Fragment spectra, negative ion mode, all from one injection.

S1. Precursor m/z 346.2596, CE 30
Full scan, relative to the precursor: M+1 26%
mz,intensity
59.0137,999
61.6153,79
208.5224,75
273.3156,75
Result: The ion is C18H36NO5-. A better scan would help confirm this. Estimated probability 0.96. Retention time: 19.7 min.
Peak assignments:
59.0137 C2H3O2-

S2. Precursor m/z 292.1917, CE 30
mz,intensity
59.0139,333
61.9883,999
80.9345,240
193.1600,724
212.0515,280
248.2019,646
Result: Ion formula probably C17H26NO3-. This ion alone may not settle the call. Estimated probability 0.89. The spectrum may be mixed. Retention time: 19.6 min.
Peak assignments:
59.0139 C2H3O2-
193.1600 C13H21O- loss of C4H5NO2
248.2019 C16H26NO- loss of CO2

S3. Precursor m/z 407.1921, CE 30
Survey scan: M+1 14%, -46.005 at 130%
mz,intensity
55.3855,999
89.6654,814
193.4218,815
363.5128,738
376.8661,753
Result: Ion formula probably C18H31O10-. A better scan would help confirm this. Some main peaks are unassigned, so the spectrum may be mixed. Retention time: 19.6 min.

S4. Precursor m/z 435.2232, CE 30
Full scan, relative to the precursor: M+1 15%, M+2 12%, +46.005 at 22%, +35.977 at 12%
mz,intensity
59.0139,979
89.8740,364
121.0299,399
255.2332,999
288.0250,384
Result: Ion formula probably C20H35O10-. A better scan would help confirm this. Estimated probability 0.71. Retention time: 19.7 min.
Peak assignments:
59.0139 C2H3O2-
121.0299 C7H5O2-
255.2332 C16H31O2-

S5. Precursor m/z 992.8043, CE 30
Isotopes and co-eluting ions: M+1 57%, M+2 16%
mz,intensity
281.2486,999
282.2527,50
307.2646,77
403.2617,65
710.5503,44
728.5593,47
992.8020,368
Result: Ion C59H111NO8P-, likely [M-H]- of C59H112NO8P; structure open. Likely class: Glycerophospholipids. Estimated probability 0.90. Retention time: 19.6 min.
Peak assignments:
281.2486 C18H33O2-
307.2646 C20H35O2-
403.2617 C21H40O5P-
710.5503 C41H77NO6P-
728.5593 C41H79NO7P-
992.8020 precursor
Structure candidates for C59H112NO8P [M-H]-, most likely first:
CCCCCCC=CCCCCCCCCCC(=O)NCCOP(=O)(O)OCC(COC=CCCCCCCCCCCCCCCCC)OC(=O)CCCCC=CCCCCCCCCCCC (0.15)
something else (0.85)

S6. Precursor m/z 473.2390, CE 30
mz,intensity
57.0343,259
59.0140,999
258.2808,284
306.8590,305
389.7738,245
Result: Unknown. The spectrum may be mixed. Retention time: 19.6 min.

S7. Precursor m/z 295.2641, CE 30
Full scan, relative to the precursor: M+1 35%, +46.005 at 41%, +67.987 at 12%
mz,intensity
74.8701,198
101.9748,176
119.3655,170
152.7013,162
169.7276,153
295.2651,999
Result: Ion formula probably C19H35O2-. Possibly formed in the source. Retention time: 19.6 min.

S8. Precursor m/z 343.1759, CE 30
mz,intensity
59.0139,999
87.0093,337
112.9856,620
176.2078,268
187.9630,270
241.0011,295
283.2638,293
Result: Ion formula probably C17H27O7-. Some main peaks are unassigned, so the spectrum may be mixed. The spectrum may be mixed. Retention time: 19.7 min.

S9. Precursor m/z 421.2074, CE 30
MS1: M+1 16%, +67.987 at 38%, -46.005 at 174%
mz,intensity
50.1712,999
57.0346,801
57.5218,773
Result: Ion formula probably C19H33O10-. A better scan would help confirm this. Some main peaks are unassigned, so the spectrum may be mixed. Retention time: 19.6 min.

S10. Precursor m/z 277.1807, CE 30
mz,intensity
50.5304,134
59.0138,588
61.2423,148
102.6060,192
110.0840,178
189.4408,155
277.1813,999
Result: The ion is C17H25O3-. A better scan would help confirm this. The spectrum may be mixed. Retention time: 19.7 min.

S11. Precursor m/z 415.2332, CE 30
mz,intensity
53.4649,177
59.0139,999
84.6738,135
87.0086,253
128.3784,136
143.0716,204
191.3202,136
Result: The ion is C21H35O8-. Estimated probability 0.98. The spectrum may be mixed. Retention time: 19.6 min.
Peak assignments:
59.0139 C2H3O2-
87.0086 C3H3O3-
143.0716 C7H11O3-

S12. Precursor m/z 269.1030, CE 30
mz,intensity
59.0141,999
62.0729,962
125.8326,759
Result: Ion formula probably C13H17O6-. This ion alone may not settle the call. The spectrum may be mixed. Retention time: 19.6 min.

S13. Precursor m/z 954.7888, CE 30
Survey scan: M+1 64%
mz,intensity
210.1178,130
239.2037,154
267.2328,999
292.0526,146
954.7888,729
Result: Likely the lipid PC 48:1 (C56H110NO8P, [M-H]-). Estimated probability 0.72. Retention time: 19.7 min.
Peak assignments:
267.2328 C17H31O2-
954.7888 precursor

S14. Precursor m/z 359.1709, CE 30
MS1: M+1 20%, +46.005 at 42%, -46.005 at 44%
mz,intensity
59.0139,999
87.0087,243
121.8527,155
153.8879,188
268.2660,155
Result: Ion formula probably C17H27O8-. Estimated probability 0.84. Retention time: 19.6 min.
Peak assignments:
59.0139 C2H3O2-
87.0087 C3H3O3-

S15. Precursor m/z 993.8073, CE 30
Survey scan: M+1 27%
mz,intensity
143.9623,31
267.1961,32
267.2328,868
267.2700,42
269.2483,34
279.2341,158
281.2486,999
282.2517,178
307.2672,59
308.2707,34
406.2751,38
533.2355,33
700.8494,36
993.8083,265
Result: Tentatively CCCCCCCCC=CCCCCCCCCCCC=COCC(COP(=O)(O)OCCNC(=O)CCCCCCCCCCCCC)OC(=O)CCCCC=CCCCCCCCCCCC or a related isomer (C59H112NO8P, [M-H]-). Likely class: Glycerophospholipids. The selected precursor is its M+1 isotope peak. Estimated probability 0.52. Retention time: 19.7 min.

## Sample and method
Sample origin: Caenorhabditis elegans
Mass spectrometer: Thermo Orbitrap ID-X Tribrid
Preparation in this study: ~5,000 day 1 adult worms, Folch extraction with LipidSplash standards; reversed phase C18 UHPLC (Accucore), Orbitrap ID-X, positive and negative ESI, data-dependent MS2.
Medium: NGM plates with OP50, 51 mM NaCl
Material: whole worms (day 1 adults)
Time: day 1 adult
Genotype: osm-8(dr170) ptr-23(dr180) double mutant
Method: negative mode lipidomics, C18
Study: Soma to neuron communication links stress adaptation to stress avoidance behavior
